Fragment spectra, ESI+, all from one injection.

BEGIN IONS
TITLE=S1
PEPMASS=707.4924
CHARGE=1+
81.0704 14 C6H9+
83.0869 10
87.0445 15 C4H7O2+
89.0602 57 C4H9O2+
93.0704 11 C7H9+
95.0164 30
95.0860 17 C7H11+
97.1016 9 C7H13+
107.0859 16 C8H11+
109.1028 15
119.0858 10 C9H11+
121.1028 9
125.0978 15
133.0860 32
137.0960 9 C9H13O+
145.0681 12
147.0473 41
184.0736 10 C9H12O4+•
189.0958 9
191.0735 11
227.1310 12
707.4914 999 C35H72NaO12+ (precursor)
END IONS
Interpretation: Ion formula probably C35H72NaO12+. Another ion of the same compound would help confirm this. Observed at 5.6 min.

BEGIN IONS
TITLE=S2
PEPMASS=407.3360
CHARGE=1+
85.1017 206 C6H13+
87.0446 119 C4H7O2+
89.0602 786
101.0601 999 C5H9O2+
103.0393 41 C4H7O3+
133.0859 342
149.0232 53
163.0964 47 C7H15O4+
177.1120 64
195.1225 122 C8H19O5+
239.1487 55 C10H23O6+
391.3432 52
END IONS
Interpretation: Tentatively Laureth-5, CCCCCCCCCCCCOCCOCCOCCOCCOCCO or a related isomer (C22H46O6, [M+H]+). Class: Organooxygen compounds. Observed at 5.6 min.
Structure candidates for C22H46O6 [M+H]+, most likely first: Laureth-5, CCCCCCCCCCCCOCCOCCOCCOCCOCCO 0.50; CCCCCCCCC(C)CCOCCOCCOCCOCCOCCO 0.07; CCCCCCCC(C)CCCOCCOCCOCCOCCOCCO 0.06; CCC(C)CCCCCCCCOCCOCCOCCOCCOCCO 0.03; other 0.34

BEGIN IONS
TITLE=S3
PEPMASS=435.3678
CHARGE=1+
83.0861 104 C6H11+
85.1017 980 C6H13+
86.1050 76
87.0446 179 C4H7O2+
87.0810 85 C5H11O+
89.0602 999
90.0635 52
97.1016 203 C7H13+
99.1172 156 C7H15+
111.1171 145 C8H15+
113.1327 108 C8H17+
117.0185 45 C4H5O4+
117.0912 145 C6H13O2+
131.1067 61 C7H15O2+
133.0860 232
169.1950 107 C12H25+
213.2215 65 C14H29O+
257.2468 68 C16H33O2+
269.2472 44
301.2736 51 C18H37O3+
391.3418 51 C22H47O5+ loss of C2H4O
END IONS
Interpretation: Tentatively CCCCCCCCCCCCCCOCCOCCOCCOCCOCCO or a related isomer (C24H50O6, [M+H]+). Class: Organooxygen compounds. Observed at 5.8 min.

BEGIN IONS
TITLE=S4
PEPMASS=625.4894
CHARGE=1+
83.0861 51 C6H11+
85.1017 445 C6H13+
87.0446 128 C4H7O2+
89.0602 999 C4H9O2+
90.0634 41
97.1016 99 C7H13+
99.1173 66 C7H15+
103.0394 94 C4H7O3+
111.1171 81 C8H15+
113.1327 41 C8H17+
117.0913 206 C6H13O2+
131.1068 60 C7H15O2+
133.0860 190
143.1067 578 C8H15O2+
169.1949 52 C12H25+
177.1121 112 C8H17O4+
213.2213 48 C14H29O+
227.2004 62 C14H27O2+
255.2318 42 C16H31O2+
257.2472 110 C16H33O2+
301.2734 86 C18H37O3+
END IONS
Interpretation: C33H69O10+; most likely C33H68O10 as [M+H]+. No structure assigned. Observed at 5.8 min.
Structure candidates for C33H68O10 [M+H]+, most likely first: CCCCCCCCCCCCOCCOCCOCCOCCOCCOCCOCCOCCOCCOC(C)C 0.30; other 0.70

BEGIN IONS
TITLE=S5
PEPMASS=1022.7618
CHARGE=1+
83.0861 48 C6H11+
85.1017 347 C6H13+
87.0446 251 C4H7O2+
89.0602 999 C4H9O2+
90.0645 44
97.1016 73 C7H13+
99.1174 44 C7H15+
111.1172 50 C8H15+
117.0912 356 C6H13O2+
129.0912 44 C7H13O2+
131.0705 43 C6H11O3+
133.0860 366
161.1172 73 C8H17O3+
169.1951 42 C12H25+
177.1120 145 C8H17O4+
213.2246 42
257.2469 106 C16H33O2+
301.2732 67 C18H37O3+
END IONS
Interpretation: C51H108NO18+; most likely C51H104O18 as [M+NH4]+. No structure assigned. Observed at 5.8 min.

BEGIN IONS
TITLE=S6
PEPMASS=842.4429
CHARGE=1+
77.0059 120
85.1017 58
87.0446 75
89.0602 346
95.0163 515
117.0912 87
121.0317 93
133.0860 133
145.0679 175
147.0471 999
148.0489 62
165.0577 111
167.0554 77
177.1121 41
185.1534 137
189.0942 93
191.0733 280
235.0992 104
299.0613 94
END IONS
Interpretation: By mass alone: 117.0912 C6H13O2+, 89.0602 C4H9O2+, 87.0446 C4H7O2+, 85.1017 C6H13+. Possible markers: 89.0602 (polyethylene glycol unit). Observed at 6.0 min.

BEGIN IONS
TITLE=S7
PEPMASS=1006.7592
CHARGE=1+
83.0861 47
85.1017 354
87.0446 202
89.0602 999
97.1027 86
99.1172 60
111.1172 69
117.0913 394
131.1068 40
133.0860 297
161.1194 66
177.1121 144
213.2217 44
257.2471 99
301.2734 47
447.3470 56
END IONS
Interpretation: By mass alone: 117.0913 C6H13O2+, 111.1172 C8H15+, 99.1172 C7H15+, 89.0602 C4H9O2+, 87.0446 C4H7O2+, 85.1017 C6H13+. Possible markers: 89.0602 (polyethylene glycol unit). Observed at 6.0 min.

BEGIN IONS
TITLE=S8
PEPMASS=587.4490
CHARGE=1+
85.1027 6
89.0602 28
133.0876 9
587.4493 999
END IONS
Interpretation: Tentatively CCCCCCCCCCCCCCOCC(C)OCC(C)OCC(C)OCCOCCOCCOCCO or a related isomer (C31H64O8, [M+Na]+). Class: Organooxygen compounds. Another ion of the same compound would help confirm this. Observed at 6.1 min.

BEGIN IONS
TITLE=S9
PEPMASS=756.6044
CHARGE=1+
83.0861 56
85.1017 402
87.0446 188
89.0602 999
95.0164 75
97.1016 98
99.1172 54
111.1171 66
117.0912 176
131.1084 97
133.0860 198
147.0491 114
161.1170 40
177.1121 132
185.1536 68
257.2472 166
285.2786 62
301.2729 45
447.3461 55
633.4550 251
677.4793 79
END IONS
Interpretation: By mass alone: 117.0912 C6H13O2+, 111.1171 C8H15+, 99.1172 C7H15+, 97.1016 C7H13+, 89.0602 C4H9O2+, 87.0446 C4H7O2+, 85.1017 C6H13+, 83.0861 C6H11+. Possible markers: 89.0602 (polyethylene glycol unit). Observed at 6.1 min.

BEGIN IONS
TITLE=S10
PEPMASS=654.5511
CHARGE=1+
83.0861 274 C6H11+
85.1017 999 C6H13+
87.0446 128 C4H7O2+
87.0810 195 C5H11O+
89.0602 691
97.1016 460 C7H13+
99.1172 162 C7H15+
103.0757 150 C5H11O2+
111.1171 317 C8H15+
113.1328 110 C8H17+
117.0912 371 C6H13O2+
125.1326 136 C9H17+
127.1481 86 C9H19+
133.0859 132
175.1328 280 C9H19O3+
191.1276 92 C9H19O4+
197.2262 124 C14H29+
241.2524 232 C16H33O+
271.2628 225 C17H35O2+
285.2784 159 C18H37O2+
329.3047 652 C20H41O3+
330.3080 179
END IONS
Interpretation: C35H76NO9+; most likely C35H72O9 as [M+NH4]+. No structure assigned. Class: Organooxygen compounds. Observed at 6.3 min.
Structure candidates for C35H72O9 [M+NH4]+, most likely first: CCCCCCCCCCCCCCOCCOCCOCCOC(C)COC(C)COC(C)COC(C)COC(C)CO (in silico) 0.12; other 0.88

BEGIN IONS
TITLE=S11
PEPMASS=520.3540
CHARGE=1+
85.1017 45 C6H13+
89.0602 176
133.0859 104
251.0465 426 C12H12O4P+
252.0503 56
307.1091 565 C16H20O4P+
308.1125 111
363.1715 999 C20H28O4P+
364.1752 276
397.3282 110
419.2342 444 C24H36O4P+
420.2374 135
441.3545 60
475.2961 198 C28H44O4P+ loss of C2H7N
476.3010 88
520.3530 84 C30H51NO4P+ (precursor)
END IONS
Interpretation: [M+NH4]+ of C30H47O4P; best candidate, uncertain: bis(2,4-ditert-butylphenyl) ethyl phosphate, CCOP(=O)(Oc1ccc(C(C)(C)C)cc1C(C)(C)C)Oc1ccc(C(C)(C)C)cc1C(C)(C)C. Observed at 6.4 min.
Structure candidates for C30H47O4P [M+NH4]+, most likely first: bis(2,4-ditert-butylphenyl) ethyl phosphate, CCOP(=O)(Oc1ccc(C(C)(C)C)cc1C(C)(C)C)Oc1ccc(C(C)(C)C)cc1C(C)(C)C 0.66; other 0.34

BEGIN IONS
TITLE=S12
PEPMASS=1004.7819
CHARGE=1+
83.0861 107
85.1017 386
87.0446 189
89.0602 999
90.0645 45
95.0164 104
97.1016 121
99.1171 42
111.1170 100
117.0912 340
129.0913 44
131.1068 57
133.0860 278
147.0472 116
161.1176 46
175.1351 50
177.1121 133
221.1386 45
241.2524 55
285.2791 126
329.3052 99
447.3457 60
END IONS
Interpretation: By mass alone: 131.1068 C7H15O2+, 117.0912 C6H13O2+, 111.1170 C8H15+, 97.1016 C7H13+, 89.0602 C4H9O2+, 87.0446 C4H7O2+, 85.1017 C6H13+, 83.0861 C6H11+. Possible markers: 89.0602 (polyethylene glycol unit). Observed at 6.5 min.

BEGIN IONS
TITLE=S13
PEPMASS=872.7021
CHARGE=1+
83.0861 62 C6H11+
85.1017 299 C6H13+
87.0446 82 C4H7O2+
89.0602 999
90.0645 47
95.0163 71
97.1016 80 C7H13+
111.1172 46 C8H15+
117.0912 126 C6H13O2+
131.1067 179 C7H15O2+
133.0860 95
147.0471 113
175.1353 47
177.1120 111
285.2785 257 C18H37O2+
286.2821 50
447.3463 42 C28H47O4+
END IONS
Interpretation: C46H98NO13+; most likely C46H94O13 as [M+NH4]+. No structure assigned. Class: Organooxygen compounds. Observed at 6.6 min.
Structure candidates for C46H94O13 [M+NH4]+, most likely first: CCCCCCCCCCCCCCCCOCCOCCOCCOCCOCCOCCOCCOCCOCCOCCOCCOCCOCCCCCC 0.08; CCCCCCCCCCCCCCCCOCC(C)OCC(C)OCC(C)OCC(C)OCC(C)OCC(C)OCCOCCOCCOCCOCCOCCO (in silico) 0.04; other 0.88

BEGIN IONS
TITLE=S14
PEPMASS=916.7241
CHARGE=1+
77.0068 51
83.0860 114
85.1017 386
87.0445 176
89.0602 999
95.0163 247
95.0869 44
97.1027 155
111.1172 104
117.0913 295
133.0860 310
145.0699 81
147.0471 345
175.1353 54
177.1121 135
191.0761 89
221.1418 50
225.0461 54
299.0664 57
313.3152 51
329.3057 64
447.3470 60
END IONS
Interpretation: By mass alone: 117.0913 C6H13O2+, 111.1172 C8H15+, 89.0602 C4H9O2+, 87.0445 C4H7O2+, 85.1017 C6H13+, 83.0860 C6H11+. Possible markers: 89.0602 (polyethylene glycol unit). Observed at 6.7 min.

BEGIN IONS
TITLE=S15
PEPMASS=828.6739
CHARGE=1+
83.0861 275 C6H11+
85.1017 802 C6H13+
87.0446 186 C4H7O2+
87.0810 112 C5H11O+
89.0602 999
95.0164 276
97.1016 373 C7H13+
99.1173 113 C7H15+
111.1171 210 C8H15+
117.0913 394 C6H13O2+
125.1328 121 C9H17+
133.0860 301
145.0679 78
147.0472 315
175.1329 213 C9H19O3+
191.0763 84
197.2264 96 C14H29+
241.2524 191 C16H33O+
285.2789 98 C18H37O2+
329.3046 400 C20H41O3+
330.3083 137
447.3463 92 C28H47O4+
END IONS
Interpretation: Ion formula probably C44H94NO12+. Observed at 6.7 min.

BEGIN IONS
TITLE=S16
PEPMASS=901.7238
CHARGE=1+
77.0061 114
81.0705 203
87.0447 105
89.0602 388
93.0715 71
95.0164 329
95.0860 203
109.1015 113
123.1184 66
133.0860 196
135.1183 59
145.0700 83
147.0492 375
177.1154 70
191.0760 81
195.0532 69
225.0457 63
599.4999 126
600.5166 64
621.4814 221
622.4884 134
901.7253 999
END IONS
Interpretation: Composition C57H98NaO6+; not identified further. This scan alone may not settle the call. Observed at 7.0 min.

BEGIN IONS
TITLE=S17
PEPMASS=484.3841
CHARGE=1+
85.1027 310
89.0602 999 C4H9O2+
101.0714 430
133.0862 638
177.1142 248 C11H15NO+•
193.1962 55 C14H25+
467.3663 119
END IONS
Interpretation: Ion formula probably C24H54NO8+. This spectrum alone may not be enough to confirm it. Observed at 7.5 min.

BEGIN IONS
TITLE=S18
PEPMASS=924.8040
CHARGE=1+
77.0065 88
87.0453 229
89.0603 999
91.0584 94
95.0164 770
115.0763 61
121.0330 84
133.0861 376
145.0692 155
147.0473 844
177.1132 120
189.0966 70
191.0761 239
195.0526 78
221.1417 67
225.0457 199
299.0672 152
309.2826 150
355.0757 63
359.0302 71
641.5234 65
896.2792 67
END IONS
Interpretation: Ion formula probably C57H107NNaO6+. Another ion of the same compound would help confirm this. Observed at 7.6 min.

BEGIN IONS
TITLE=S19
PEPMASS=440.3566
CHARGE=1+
85.1024 277
86.9236 48
87.0450 46 C4H7O2+
89.0602 999 C4H9O2+
90.9781 219
95.0866 53 C7H11+
121.0655 49 C8H9O+
133.0860 467
133.8769 42
134.0902 41
177.1142 183 C11H15NO+•
229.2183 48
240.7887 43
244.1080 42
271.1570 56
283.1780 55
327.2267 470
328.2368 63
373.2307 302
390.3654 43
423.3328 60 C22H47O7+ loss of NH3
423.4266 54
END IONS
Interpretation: C22H50NO7+; most likely C22H46O7 as [M+NH4]+. No structure assigned. Class: Organooxygen compounds. Observed at 7.6 min.
Structure candidates for C22H46O7 [M+NH4]+, most likely first: CCCCCCCCCCOCCOCCOCCOCCOCCOCCO 0.32; CC(C)CCCCCCCOCCOCCOCCOCCOCCOCCO 0.04; other 0.64

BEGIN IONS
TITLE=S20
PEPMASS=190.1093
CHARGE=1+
80.0501 639 C5H6N+
104.0086 229
107.0607 419 C6H7N2+ loss of C3H5N3
108.0564 339 C5H6N3+ loss of C4H6N2
109.0763 273 C6H9N2+ loss of C3H3N3
110.0716 477 C5H8N3+ loss of C4H4N2
111.0796 294
121.9664 188
122.0715 268 C6H8N3+ loss of C3H4N2
133.0777 169
134.0727 175
148.0868 594 C8H10N3+ loss of CH2N2
149.0254 177
149.0820 999 C7H9N4+ loss of C2H3N
150.0915 302
150.1041 224
151.0992 262
163.0981 218 C8H11N4+ loss of HCN
167.0068 233
173.0822 279 C9H9N4+ loss of NH3
175.1001 145
190.1096 891 C9H12N5+ (precursor)
END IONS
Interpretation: Ion formula probably C9H12N5+. This scan alone may not settle the call. Observed at 7.7 min.

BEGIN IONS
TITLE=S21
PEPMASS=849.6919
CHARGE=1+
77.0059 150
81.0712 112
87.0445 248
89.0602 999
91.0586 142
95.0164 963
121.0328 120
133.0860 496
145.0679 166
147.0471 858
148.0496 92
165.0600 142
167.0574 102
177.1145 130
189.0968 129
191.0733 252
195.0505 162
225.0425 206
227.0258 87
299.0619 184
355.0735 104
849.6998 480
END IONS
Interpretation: C53H94NaO6+; most likely C53H94O6 as [M+Na]+. No structure assigned. Some main peaks are unassigned, so the spectrum may be mixed. Observed at 7.7 min.

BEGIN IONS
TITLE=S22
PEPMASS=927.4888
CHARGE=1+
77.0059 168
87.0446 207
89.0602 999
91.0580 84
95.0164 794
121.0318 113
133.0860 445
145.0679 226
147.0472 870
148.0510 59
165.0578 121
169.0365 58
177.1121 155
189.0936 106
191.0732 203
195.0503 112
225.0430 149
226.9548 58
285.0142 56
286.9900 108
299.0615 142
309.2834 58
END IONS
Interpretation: By mass alone: 89.0602 C4H9O2+, 87.0446 C4H7O2+. Possible markers: 89.0602 (polyethylene glycol unit). Observed at 7.7 min.

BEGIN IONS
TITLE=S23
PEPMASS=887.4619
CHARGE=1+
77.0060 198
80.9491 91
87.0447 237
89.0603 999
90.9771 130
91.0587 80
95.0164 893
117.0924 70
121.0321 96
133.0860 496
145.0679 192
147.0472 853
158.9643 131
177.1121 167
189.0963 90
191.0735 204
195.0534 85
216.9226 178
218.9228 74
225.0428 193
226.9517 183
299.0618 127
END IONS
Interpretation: By mass alone: 89.0603 C4H9O2+, 87.0447 C4H7O2+. Possible markers: 89.0603 (polyethylene glycol unit). Observed at 7.7 min.

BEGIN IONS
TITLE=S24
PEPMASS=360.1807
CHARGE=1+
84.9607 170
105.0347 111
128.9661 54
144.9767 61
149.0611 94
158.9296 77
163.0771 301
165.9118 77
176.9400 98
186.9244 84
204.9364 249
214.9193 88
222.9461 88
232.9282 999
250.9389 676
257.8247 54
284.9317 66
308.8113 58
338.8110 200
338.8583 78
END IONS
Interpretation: Ion formula probably C20H26NO5+. Some main peaks are unassigned, so the spectrum may be mixed. Observed at 8.1 min.

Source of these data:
Source given for the study: environmental samples
MS platform: Q-Exactive
Preparation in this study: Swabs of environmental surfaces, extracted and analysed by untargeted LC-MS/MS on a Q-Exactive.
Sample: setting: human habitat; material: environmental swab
Study: MS Human Habitat Group 2
